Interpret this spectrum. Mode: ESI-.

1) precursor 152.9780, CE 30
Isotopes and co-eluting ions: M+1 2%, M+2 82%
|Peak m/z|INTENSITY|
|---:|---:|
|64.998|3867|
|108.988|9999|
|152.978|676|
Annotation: Reads as inorganic or metal-containing ion. A better scan would help confirm this. It comes off at 935 s.

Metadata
Mass spectrometer: Thermo Q Exactive Orbitrap
This injection: method: negative mode, reversed phase; run type: pooled QC; chromatography: Reversed phase; Acquity UPLC HSS T3 (150 x 2.1mm,1.8um); material: Cultured cells
Dataset: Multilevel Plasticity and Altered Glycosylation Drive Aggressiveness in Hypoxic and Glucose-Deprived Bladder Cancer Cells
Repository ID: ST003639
